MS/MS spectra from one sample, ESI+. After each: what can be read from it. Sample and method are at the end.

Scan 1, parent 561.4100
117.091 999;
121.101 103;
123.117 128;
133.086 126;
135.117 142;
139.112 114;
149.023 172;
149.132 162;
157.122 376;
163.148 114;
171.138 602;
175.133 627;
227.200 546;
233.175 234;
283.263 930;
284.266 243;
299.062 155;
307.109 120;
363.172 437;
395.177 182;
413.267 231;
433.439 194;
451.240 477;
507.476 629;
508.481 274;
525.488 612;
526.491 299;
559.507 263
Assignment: Fragments with one fitting formula: 123.117 C9H15+, 121.101 C9H13+, 117.091 C6H13O2+. No confident formula. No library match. Retention time: 49.8 min.

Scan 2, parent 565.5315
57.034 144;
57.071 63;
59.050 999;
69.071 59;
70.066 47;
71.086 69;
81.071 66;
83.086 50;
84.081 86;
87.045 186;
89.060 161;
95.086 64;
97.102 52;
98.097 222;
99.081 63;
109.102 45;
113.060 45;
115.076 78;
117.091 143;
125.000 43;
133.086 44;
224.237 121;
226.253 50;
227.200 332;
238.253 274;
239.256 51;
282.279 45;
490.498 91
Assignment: Fragments with one fitting formula: 98.097 C6H12N+, 87.045 C4H7O2+, 59.050 C3H7O+. No confident formula. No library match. Retention time: 49.8 min.

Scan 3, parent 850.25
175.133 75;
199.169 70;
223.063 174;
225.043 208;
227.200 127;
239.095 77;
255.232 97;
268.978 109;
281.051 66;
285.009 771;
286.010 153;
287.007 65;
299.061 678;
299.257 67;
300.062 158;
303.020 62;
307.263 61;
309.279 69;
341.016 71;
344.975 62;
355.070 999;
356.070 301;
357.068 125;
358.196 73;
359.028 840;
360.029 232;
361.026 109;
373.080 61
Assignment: Likely siloxane background ion. Retention time: 49.8 min.

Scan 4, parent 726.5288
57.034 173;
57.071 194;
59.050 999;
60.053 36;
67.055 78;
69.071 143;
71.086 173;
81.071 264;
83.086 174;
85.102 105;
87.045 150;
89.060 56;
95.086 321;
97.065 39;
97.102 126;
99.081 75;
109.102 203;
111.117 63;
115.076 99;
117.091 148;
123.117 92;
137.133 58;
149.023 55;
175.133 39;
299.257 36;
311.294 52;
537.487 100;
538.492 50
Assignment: Fragments with one fitting formula: 95.086 C7H11+, 81.071 C6H9+, 59.050 C3H7O+. No confident formula. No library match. Retention time: 49.8 min.

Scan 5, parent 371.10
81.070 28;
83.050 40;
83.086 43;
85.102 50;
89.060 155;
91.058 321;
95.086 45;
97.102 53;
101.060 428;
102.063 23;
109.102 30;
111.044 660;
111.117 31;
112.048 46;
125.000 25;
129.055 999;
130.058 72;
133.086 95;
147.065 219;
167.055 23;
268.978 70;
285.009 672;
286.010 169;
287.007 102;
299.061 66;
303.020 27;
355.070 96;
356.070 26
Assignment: Fragments with one fitting formula: 111.044 C6H7O2+, 101.060 C5H9O2+, 89.060 C4H9O2+. No confident formula. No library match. Retention time: 49.8 min.

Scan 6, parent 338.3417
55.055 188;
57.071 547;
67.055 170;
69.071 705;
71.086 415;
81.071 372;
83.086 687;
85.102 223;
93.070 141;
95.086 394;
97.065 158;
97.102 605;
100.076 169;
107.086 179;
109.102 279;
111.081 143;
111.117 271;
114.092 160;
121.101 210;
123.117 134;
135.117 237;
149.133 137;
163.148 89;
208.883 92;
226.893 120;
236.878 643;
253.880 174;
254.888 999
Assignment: Fragments with one fitting formula: 97.102 C7H13+, 83.086 C6H11+, 69.071 C5H9+. No confident formula. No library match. Retention time: 49.8 min.

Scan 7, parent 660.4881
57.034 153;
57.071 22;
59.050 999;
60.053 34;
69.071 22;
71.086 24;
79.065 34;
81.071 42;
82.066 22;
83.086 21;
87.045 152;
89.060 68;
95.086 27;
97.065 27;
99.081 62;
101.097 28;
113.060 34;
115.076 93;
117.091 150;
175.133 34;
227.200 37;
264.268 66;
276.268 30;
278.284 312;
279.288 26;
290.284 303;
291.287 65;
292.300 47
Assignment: Fragments with one fitting formula: 87.045 C4H7O2+, 59.050 C3H7O+, 57.034 C3H5O+. No confident formula. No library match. Retention time: 49.8 min.

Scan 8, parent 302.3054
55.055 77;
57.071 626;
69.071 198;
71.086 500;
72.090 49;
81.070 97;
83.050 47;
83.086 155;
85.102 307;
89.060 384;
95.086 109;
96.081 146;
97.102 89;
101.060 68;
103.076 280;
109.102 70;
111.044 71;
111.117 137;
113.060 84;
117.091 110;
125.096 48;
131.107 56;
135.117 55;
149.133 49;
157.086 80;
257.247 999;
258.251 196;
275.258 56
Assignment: Fragments with one fitting formula: 89.060 C4H9O2+, 71.086 C5H11+, 57.071 C4H9+. No confident formula. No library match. Retention time: 49.9 min.

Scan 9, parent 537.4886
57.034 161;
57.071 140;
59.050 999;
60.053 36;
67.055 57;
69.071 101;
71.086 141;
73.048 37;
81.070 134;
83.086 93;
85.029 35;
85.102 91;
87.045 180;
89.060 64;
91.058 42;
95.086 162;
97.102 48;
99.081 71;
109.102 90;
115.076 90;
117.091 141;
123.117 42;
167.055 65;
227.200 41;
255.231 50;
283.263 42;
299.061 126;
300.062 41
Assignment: Fragments with one fitting formula: 95.086 C7H11+, 87.045 C4H7O2+, 59.050 C3H7O+. No confident formula. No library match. Retention time: 49.9 min.

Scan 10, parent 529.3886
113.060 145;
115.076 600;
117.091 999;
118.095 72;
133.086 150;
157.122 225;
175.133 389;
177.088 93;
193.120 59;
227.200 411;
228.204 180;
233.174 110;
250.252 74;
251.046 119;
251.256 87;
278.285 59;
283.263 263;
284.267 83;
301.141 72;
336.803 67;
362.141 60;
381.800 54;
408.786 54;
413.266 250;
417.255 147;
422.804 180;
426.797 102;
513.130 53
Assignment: Fragments with one fitting formula: 117.091 C6H13O2+, 115.076 C6H11O2+, 113.060 C6H9O2+. No confident formula. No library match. Retention time: 49.9 min.

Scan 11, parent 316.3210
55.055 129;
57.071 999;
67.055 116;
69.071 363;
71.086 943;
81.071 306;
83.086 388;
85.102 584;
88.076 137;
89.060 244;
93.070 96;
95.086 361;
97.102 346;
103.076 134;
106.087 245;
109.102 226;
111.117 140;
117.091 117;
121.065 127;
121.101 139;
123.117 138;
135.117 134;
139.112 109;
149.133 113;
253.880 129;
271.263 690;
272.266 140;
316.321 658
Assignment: Fragments with one fitting formula: 85.102 C6H13+, 71.086 C5H11+, 57.071 C4H9+. No confident formula. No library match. Retention time: 49.9 min.

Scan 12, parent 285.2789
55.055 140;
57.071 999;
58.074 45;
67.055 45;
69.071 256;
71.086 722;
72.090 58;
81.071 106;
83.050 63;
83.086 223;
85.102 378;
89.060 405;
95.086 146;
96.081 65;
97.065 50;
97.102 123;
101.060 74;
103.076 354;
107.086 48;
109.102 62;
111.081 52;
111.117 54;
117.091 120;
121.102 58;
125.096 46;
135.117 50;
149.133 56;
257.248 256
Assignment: Fragments with one fitting formula: 89.060 C4H9O2+, 71.086 C5H11+, 57.071 C4H9+. No confident formula. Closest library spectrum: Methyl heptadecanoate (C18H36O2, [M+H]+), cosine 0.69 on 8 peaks; too weak to name it. Retention time: 49.9 min.

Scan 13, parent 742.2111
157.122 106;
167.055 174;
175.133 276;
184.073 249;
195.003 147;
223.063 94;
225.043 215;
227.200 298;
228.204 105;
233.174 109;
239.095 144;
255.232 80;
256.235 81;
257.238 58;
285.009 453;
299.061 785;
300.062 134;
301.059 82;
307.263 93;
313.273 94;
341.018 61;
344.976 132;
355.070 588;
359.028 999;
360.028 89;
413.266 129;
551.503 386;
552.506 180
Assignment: Likely siloxane background ion. Retention time: 49.9 min.

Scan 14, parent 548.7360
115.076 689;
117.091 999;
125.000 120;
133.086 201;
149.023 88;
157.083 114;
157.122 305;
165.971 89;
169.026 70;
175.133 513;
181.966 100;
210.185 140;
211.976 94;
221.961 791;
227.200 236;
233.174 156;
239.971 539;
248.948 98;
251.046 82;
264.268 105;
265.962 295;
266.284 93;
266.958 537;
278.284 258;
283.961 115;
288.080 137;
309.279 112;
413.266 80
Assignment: Fragments with one fitting formula: 169.026 C6H5N2O4+, 117.091 C6H13O2+, 115.076 C6H11O2+. No confident formula. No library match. Retention time: 49.9 min.

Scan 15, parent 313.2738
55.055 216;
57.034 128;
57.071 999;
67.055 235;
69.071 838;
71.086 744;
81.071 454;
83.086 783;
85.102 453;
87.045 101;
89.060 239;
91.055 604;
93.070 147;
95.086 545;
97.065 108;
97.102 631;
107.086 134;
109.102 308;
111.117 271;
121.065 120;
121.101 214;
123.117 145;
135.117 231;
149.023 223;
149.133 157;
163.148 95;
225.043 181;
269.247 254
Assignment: Fragments with one fitting formula: 83.086 C6H11+, 69.071 C5H9+, 57.071 C4H9+. No confident formula. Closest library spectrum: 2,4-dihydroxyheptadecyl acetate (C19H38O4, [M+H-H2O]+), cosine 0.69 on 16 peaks; too weak to name it. Retention time: 50.0 min.

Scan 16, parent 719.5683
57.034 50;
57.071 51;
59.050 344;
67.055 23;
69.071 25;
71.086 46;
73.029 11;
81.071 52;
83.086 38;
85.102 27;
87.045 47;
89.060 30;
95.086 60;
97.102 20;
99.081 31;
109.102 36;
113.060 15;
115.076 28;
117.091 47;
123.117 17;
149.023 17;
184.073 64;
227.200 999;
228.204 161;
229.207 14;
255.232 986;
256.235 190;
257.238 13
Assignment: Fragments with one fitting formula: 95.086 C7H11+, 81.071 C6H9+, 59.050 C3H7O+. No confident formula. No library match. Retention time: 50.0 min.

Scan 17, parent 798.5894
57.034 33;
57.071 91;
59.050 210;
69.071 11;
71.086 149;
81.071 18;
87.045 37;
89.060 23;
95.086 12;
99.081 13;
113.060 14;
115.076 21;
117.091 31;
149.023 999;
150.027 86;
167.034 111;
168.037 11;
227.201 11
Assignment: Fragments with one fitting formula: 71.086 C5H11+, 59.050 C3H7O+, 57.071 C4H9+. No confident formula. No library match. Retention time: 50.0 min.

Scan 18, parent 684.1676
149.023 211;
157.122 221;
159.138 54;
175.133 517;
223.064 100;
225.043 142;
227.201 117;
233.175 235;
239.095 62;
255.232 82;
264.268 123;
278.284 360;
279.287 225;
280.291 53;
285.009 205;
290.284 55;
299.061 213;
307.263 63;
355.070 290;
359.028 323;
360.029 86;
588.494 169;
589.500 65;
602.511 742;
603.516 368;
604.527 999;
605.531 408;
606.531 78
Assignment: Likely siloxane background ion. A better scan would help confirm this. Retention time: 50.0 min.

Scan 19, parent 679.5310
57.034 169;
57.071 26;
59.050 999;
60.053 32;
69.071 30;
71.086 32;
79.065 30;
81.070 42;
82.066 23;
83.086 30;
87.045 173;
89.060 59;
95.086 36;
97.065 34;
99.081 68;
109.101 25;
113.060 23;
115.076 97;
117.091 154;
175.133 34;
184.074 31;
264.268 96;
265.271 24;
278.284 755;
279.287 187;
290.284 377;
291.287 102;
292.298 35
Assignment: Fragments with one fitting formula: 87.045 C4H7O2+, 59.050 C3H7O+, 57.034 C3H5O+. No confident formula. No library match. Retention time: 50.1 min.

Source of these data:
Sample origin: Theonella swinhoei
Instrument: Q Exactive
Preparation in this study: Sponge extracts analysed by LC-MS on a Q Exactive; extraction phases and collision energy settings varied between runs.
Data set: Theonella swinhoei (white chemotype)
Repository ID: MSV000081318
